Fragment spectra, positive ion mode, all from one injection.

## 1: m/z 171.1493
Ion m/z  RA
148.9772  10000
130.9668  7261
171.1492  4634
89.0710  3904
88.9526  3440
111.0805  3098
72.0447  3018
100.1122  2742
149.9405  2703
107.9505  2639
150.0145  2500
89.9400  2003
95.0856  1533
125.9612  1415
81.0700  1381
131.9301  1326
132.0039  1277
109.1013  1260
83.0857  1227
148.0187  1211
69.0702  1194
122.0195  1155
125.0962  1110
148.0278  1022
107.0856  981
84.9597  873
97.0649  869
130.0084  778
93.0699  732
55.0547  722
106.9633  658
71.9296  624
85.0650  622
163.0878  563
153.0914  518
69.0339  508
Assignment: Ion formula probably C9H19N2O+. Much of the strong signal is not assigned to this ion. Eluted at 199 s.

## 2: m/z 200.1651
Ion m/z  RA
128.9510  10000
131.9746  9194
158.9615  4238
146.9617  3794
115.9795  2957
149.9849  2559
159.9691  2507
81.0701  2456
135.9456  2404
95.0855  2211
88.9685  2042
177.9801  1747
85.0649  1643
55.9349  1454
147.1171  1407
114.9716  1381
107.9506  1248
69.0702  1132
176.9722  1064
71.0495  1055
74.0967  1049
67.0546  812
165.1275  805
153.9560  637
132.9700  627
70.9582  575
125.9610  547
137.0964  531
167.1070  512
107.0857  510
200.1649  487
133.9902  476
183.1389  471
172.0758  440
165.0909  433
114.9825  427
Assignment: Ion C11H22NO2+, likely [M+NH4]+ of C11H18O2; structure open. Much of the strong signal is not assigned to this ion. Eluted at 204 s.

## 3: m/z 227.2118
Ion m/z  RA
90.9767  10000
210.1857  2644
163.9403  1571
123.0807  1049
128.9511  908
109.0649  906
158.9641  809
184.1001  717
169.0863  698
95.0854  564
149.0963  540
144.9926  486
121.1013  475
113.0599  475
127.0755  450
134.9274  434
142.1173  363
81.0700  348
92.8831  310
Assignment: Ion formula probably C13H27N2O+. The call may need more than this one scan. Much of the strong signal is not assigned to this ion. Eluted at 198 s.

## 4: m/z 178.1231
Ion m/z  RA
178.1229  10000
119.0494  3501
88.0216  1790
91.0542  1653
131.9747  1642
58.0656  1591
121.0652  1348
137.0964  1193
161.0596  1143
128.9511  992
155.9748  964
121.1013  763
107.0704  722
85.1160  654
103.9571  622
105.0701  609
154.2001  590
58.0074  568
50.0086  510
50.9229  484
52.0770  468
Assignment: Ion formula probably C11H16NO+. Eluted at 207 s.

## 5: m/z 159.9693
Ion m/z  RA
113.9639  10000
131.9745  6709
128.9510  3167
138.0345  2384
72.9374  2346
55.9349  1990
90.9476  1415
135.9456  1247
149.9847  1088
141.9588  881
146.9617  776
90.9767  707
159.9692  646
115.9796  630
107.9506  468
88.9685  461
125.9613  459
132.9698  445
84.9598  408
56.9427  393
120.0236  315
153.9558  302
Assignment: Reads as inorganic or metal-containing ion. Eluted at 204 s.

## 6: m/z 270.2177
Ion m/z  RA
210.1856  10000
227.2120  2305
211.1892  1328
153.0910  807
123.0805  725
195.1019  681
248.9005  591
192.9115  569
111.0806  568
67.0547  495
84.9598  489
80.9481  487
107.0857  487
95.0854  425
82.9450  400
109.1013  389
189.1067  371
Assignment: Ion C14H28N3O2+, likely [M+H]+ of C14H27N3O2; structure open. Eluted at 198 s.
Peak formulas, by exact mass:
  67.0547 C5H7+
  95.0854 C7H11+
  107.0857 C8H11+
  111.0806 C7H11O+
  123.0805 C8H11O+
  153.0910 C9H13O2+
  210.1856 C13H24NO+ (CH4N2O lost)
  227.2120 C13H27N2O+ (HNCO lost)

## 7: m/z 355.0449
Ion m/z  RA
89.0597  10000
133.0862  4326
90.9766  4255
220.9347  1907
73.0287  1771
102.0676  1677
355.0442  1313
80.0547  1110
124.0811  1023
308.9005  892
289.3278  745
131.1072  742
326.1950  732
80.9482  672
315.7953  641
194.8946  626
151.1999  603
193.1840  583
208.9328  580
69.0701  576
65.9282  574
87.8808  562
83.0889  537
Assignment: Ion formula probably C13H16N4O2PS2+. A better scan would help confirm this. Eluted at 203 s.

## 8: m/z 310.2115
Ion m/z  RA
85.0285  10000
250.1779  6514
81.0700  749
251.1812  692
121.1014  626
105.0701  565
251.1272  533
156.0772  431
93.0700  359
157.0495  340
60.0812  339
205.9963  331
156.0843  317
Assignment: Fragments with one fitting formula: 121.1014 C9H13+, 105.0701 C8H9+, 85.0285 C4H5O2+, 81.0700 C6H9+. No formula scored well. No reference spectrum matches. Eluted at 198 s.
